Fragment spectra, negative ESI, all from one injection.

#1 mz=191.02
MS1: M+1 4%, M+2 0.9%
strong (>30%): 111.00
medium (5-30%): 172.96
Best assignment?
Best ion formula, uncertain: C6H7O7-. A better scan would help confirm this. Elutes at 602 s. Energy setting: 35.

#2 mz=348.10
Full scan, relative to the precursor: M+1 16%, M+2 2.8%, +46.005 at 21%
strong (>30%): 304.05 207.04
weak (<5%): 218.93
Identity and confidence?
Tentatively Ampicillin, CC1(C)SC2C(NC(=O)C(N)c3ccccc3)C(=O)N2C1C(=O)O or a related isomer (C16H19N3O4S, [M-H]-). A better scan would help confirm this. Estimated probability 0.68. Elutes at 604 s. Energy setting: 35.
Possible structures for C16H19N3O4S [M-H]- (probability): Ampicillin, CC1(C)SC2C(NC(=O)C(N)c3ccccc3)C(=O)N2C1C(=O)O 68%; Penicillin T, CC1(C)SC2C(NC(=O)Cc3ccc(N)cc3)C(=O)N2C1C(=O)O 3%; something else 29%

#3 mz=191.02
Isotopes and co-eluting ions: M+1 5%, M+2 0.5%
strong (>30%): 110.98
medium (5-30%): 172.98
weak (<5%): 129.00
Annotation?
Reads as inorganic or metal-containing ion. Estimated probability 0.80. Elutes at 604 s. Energy setting: 35.

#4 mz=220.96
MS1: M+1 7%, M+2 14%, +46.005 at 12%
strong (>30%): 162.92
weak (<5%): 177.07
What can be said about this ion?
The ion is C8H5Cl2O3-. The selected precursor is its M+2 isotope peak. Elutes at 604 s. Energy setting: 35.

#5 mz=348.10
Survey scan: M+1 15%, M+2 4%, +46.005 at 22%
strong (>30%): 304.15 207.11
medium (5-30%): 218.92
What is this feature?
Tentatively Ampicillin, CC1(C)SC2C(NC(=O)C(N)c3ccccc3)C(=O)N2C1C(=O)O or a related isomer (C16H19N3O4S, [M-H]-). A better scan would help confirm this. Estimated probability 0.68. Elutes at 605 s. Energy setting: 35.
Possible structures for C16H19N3O4S [M-H]- (probability): Ampicillin, CC1(C)SC2C(NC(=O)C(N)c3ccccc3)C(=O)N2C1C(=O)O 68%; Penicillin T, CC1(C)SC2C(NC(=O)Cc3ccc(N)cc3)C(=O)N2C1C(=O)O 3%; something else 29%

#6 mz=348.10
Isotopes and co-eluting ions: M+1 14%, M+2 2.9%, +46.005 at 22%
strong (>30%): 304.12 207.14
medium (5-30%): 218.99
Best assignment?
Best ion formula, uncertain: C16H18N3O4S-. A better scan would help confirm this. Elutes at 607 s. Energy setting: 35.

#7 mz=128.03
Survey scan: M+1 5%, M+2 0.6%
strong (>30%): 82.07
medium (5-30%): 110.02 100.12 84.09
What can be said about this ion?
Best ion formula, uncertain: C5H6NO3-. A better scan would help confirm this. Elutes at 607 s. Energy setting: 35.

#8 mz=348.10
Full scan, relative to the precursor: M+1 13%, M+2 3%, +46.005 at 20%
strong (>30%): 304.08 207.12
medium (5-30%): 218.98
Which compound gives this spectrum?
Best ion formula, uncertain: C16H18N3O4S-. A better scan would help confirm this. Elutes at 609 s. Energy setting: 35.

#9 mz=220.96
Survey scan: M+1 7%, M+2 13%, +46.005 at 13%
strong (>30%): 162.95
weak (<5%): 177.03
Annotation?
The ion is C8H5Cl2O3-. The selected precursor is its M+2 isotope peak. Elutes at 609 s. Energy setting: 35.

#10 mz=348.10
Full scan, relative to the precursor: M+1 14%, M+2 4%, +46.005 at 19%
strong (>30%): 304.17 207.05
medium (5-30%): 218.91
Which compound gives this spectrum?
Tentatively Ampicillin, CC1(C)SC2C(NC(=O)C(N)c3ccccc3)C(=O)N2C1C(=O)O or a related isomer (C16H19N3O4S, [M-H]-). A better scan would help confirm this. Estimated probability 0.54. Elutes at 610 s. Energy setting: 35.
Possible structures for C16H19N3O4S [M-H]- (probability): Ampicillin, CC1(C)SC2C(NC(=O)C(N)c3ccccc3)C(=O)N2C1C(=O)O 54%; Penicillin T, CC1(C)SC2C(NC(=O)Cc3ccc(N)cc3)C(=O)N2C1C(=O)O 4%; something else 42%

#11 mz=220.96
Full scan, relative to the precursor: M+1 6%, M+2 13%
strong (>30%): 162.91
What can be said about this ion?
The ion is C8H5Cl2O3-. The selected precursor is its M+2 isotope peak. Elutes at 611 s. Energy setting: 35.

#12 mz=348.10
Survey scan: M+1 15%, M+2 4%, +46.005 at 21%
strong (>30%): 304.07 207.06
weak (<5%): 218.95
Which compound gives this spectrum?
Tentatively Ampicillin, CC1(C)SC2C(NC(=O)C(N)c3ccccc3)C(=O)N2C1C(=O)O or a related isomer (C16H19N3O4S, [M-H]-). A better scan would help confirm this. Estimated probability 0.54. Elutes at 612 s. Energy setting: 35.
Possible structures for C16H19N3O4S [M-H]- (probability): Ampicillin, CC1(C)SC2C(NC(=O)C(N)c3ccccc3)C(=O)N2C1C(=O)O 54%; Penicillin T, CC1(C)SC2C(NC(=O)Cc3ccc(N)cc3)C(=O)N2C1C(=O)O 4%; something else 42%

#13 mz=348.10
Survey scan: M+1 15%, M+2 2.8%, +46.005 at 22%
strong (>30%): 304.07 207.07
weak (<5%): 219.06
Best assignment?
Best ion formula, uncertain: C16H18N3O4S-. A better scan would help confirm this. Elutes at 614 s. Energy setting: 35.

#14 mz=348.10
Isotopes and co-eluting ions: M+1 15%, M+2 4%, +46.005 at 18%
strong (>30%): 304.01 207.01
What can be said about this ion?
Best ion formula, uncertain: C16H18N3O4S-. A better scan would help confirm this. Elutes at 616 s. Energy setting: 35.

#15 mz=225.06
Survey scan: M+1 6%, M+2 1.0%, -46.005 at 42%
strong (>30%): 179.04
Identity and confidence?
Best ion formula, uncertain: C7H13O8-. Another ion of the same compound would help confirm this. Elutes at 616 s. Energy setting: 35.

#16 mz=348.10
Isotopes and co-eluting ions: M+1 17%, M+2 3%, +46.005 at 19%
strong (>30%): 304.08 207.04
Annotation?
Tentatively Ampicillin, CC1(C)SC2C(NC(=O)C(N)c3ccccc3)C(=O)N2C1C(=O)O or a related isomer (C16H19N3O4S, [M-H]-). A better scan would help confirm this. Estimated probability 0.54. Elutes at 617 s. Energy setting: 35.
Possible structures for C16H19N3O4S [M-H]- (probability): Ampicillin, CC1(C)SC2C(NC(=O)C(N)c3ccccc3)C(=O)N2C1C(=O)O 54%; Penicillin T, CC1(C)SC2C(NC(=O)Cc3ccc(N)cc3)C(=O)N2C1C(=O)O 4%; something else 42%

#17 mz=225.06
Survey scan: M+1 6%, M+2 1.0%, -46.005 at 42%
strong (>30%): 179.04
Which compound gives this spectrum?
Best ion formula, uncertain: C7H13O8-. Another ion of the same compound would help confirm this. Elutes at 618 s. Energy setting: 35.

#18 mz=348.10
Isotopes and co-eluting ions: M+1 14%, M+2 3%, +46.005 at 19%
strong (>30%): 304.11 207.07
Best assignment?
Best ion formula, uncertain: C16H18N3O4S-. A better scan would help confirm this. Elutes at 619 s. Energy setting: 35.

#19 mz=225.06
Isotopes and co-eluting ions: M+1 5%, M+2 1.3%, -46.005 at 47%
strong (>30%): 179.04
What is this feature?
Best ion formula, uncertain: C7H13O8-. Another ion of the same compound would help confirm this. Elutes at 619 s. Energy setting: 35.

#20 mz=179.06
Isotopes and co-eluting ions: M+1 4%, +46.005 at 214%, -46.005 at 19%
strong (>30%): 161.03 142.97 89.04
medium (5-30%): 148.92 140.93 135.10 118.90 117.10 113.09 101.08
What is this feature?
Best ion formula, uncertain: C6H11O6-. Another ion of the same compound would help confirm this. Elutes at 620 s. Energy setting: 35.

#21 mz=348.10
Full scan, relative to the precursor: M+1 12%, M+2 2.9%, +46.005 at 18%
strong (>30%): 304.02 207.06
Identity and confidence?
Tentatively Ampicillin, CC1(C)SC2C(NC(=O)C(N)c3ccccc3)C(=O)N2C1C(=O)O or a related isomer (C16H19N3O4S, [M-H]-). Elutes at 621 s. Energy setting: 35.

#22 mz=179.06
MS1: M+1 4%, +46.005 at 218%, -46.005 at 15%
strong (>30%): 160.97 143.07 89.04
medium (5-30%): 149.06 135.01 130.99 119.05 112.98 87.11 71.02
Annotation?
Best ion formula, uncertain: C6H11O6-. A better scan would help confirm this. Elutes at 622 s. Energy setting: 35.

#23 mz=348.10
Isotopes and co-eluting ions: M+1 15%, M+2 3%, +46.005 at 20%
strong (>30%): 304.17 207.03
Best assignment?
Tentatively Ampicillin, CC1(C)SC2C(NC(=O)C(N)c3ccccc3)C(=O)N2C1C(=O)O or a related isomer (C16H19N3O4S, [M-H]-). A better scan would help confirm this. Estimated probability 0.54. Elutes at 622 s. Energy setting: 35.
Possible structures for C16H19N3O4S [M-H]- (probability): Ampicillin, CC1(C)SC2C(NC(=O)C(N)c3ccccc3)C(=O)N2C1C(=O)O 54%; Penicillin T, CC1(C)SC2C(NC(=O)Cc3ccc(N)cc3)C(=O)N2C1C(=O)O 4%; something else 42%

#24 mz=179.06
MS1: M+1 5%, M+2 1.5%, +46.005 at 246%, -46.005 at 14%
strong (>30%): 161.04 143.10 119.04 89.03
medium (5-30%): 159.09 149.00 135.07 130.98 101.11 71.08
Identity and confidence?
Best ion formula, uncertain: C6H11O6-. A better scan would help confirm this. Elutes at 624 s. Energy setting: 35.

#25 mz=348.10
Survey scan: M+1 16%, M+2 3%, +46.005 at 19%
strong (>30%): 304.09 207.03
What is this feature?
Tentatively Ampicillin, CC1(C)SC2C(NC(=O)C(N)c3ccccc3)C(=O)N2C1C(=O)O or a related isomer (C16H19N3O4S, [M-H]-). A better scan would help confirm this. Estimated probability 0.56. Elutes at 626 s. Energy setting: 35.
Possible structures for C16H19N3O4S [M-H]- (probability): Ampicillin, CC1(C)SC2C(NC(=O)C(N)c3ccccc3)C(=O)N2C1C(=O)O 56%; CC1(C)SC2CN(NC(=O)Cc3ccccc3)C(=O)N2C1C(=O)O 6%; Penicillin T, CC1(C)SC2C(NC(=O)Cc3ccc(N)cc3)C(=O)N2C1C(=O)O 6%; cephradine, CC1=C(C(=O)O)N2C(=O)C(NC(=O)C(N)C3=CCC=CC3)C2SC1 4%; something else 28%

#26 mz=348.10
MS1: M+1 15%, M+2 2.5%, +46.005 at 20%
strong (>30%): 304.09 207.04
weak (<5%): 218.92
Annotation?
Tentatively Ampicillin, CC1(C)SC2C(NC(=O)C(N)c3ccccc3)C(=O)N2C1C(=O)O or a related isomer (C16H19N3O4S, [M-H]-). A better scan would help confirm this. Estimated probability 0.56. Elutes at 628 s. Energy setting: 35.
Possible structures for C16H19N3O4S [M-H]- (probability): Ampicillin, CC1(C)SC2C(NC(=O)C(N)c3ccccc3)C(=O)N2C1C(=O)O 56%; CC1(C)SC2CN(NC(=O)Cc3ccccc3)C(=O)N2C1C(=O)O 6%; Penicillin T, CC1(C)SC2C(NC(=O)Cc3ccc(N)cc3)C(=O)N2C1C(=O)O 6%; cephradine, CC1=C(C(=O)O)N2C(=O)C(NC(=O)C(N)C3=CCC=CC3)C2SC1 4%; something else 28%

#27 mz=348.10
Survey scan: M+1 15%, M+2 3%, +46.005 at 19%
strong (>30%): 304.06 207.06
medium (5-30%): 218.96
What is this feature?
Tentatively Ampicillin, CC1(C)SC2C(NC(=O)C(N)c3ccccc3)C(=O)N2C1C(=O)O or a related isomer (C16H19N3O4S, [M-H]-). Estimated probability 0.63. Elutes at 630 s. Energy setting: 35.
Possible structures for C16H19N3O4S [M-H]- (probability): Ampicillin, CC1(C)SC2C(NC(=O)C(N)c3ccccc3)C(=O)N2C1C(=O)O 49%; Penicillin T, CC1(C)SC2C(NC(=O)Cc3ccc(N)cc3)C(=O)N2C1C(=O)O 4%; something else 47%

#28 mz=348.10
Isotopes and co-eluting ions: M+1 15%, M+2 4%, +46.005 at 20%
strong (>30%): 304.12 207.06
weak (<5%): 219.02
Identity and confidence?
Tentatively Ampicillin, CC1(C)SC2C(NC(=O)C(N)c3ccccc3)C(=O)N2C1C(=O)O or a related isomer (C16H19N3O4S, [M-H]-). Estimated probability 0.64. Elutes at 632 s. Energy setting: 35.
Possible structures for C16H19N3O4S [M-H]- (probability): Ampicillin, CC1(C)SC2C(NC(=O)C(N)c3ccccc3)C(=O)N2C1C(=O)O 49%; Penicillin T, CC1(C)SC2C(NC(=O)Cc3ccc(N)cc3)C(=O)N2C1C(=O)O 10%; something else 41%

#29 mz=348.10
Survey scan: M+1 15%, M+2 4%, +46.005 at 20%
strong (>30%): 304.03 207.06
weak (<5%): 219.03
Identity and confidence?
Tentatively Ampicillin, CC1(C)SC2C(NC(=O)C(N)c3ccccc3)C(=O)N2C1C(=O)O or a related isomer (C16H19N3O4S, [M-H]-). A better scan would help confirm this. Estimated probability 0.56. Elutes at 635 s. Energy setting: 35.
Possible structures for C16H19N3O4S [M-H]- (probability): Ampicillin, CC1(C)SC2C(NC(=O)C(N)c3ccccc3)C(=O)N2C1C(=O)O 56%; CC1(C)SC2CN(NC(=O)Cc3ccccc3)C(=O)N2C1C(=O)O 6%; Penicillin T, CC1(C)SC2C(NC(=O)Cc3ccc(N)cc3)C(=O)N2C1C(=O)O 6%; cephradine, CC1=C(C(=O)O)N2C(=O)C(NC(=O)C(N)C3=CCC=CC3)C2SC1 4%; something else 28%

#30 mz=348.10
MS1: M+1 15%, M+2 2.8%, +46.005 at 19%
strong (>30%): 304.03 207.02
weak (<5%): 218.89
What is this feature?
Tentatively Ampicillin, CC1(C)SC2C(NC(=O)C(N)c3ccccc3)C(=O)N2C1C(=O)O or a related isomer (C16H19N3O4S, [M-H]-). A better scan would help confirm this. Estimated probability 0.56. Elutes at 637 s. Energy setting: 35.
Possible structures for C16H19N3O4S [M-H]- (probability): Ampicillin, CC1(C)SC2C(NC(=O)C(N)c3ccccc3)C(=O)N2C1C(=O)O 56%; CC1(C)SC2CN(NC(=O)Cc3ccccc3)C(=O)N2C1C(=O)O 6%; Penicillin T, CC1(C)SC2C(NC(=O)Cc3ccc(N)cc3)C(=O)N2C1C(=O)O 6%; cephradine, CC1=C(C(=O)O)N2C(=O)C(NC(=O)C(N)C3=CCC=CC3)C2SC1 4%; something else 28%

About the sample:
Listed for the study as a whole: Jatropha curcas, blank sample
Acquired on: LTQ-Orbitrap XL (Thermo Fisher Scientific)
Sample metadata: organism: Jatropha curcas; tissue: fruit; isolate: KDRI2022_SE15_JC0004
Project: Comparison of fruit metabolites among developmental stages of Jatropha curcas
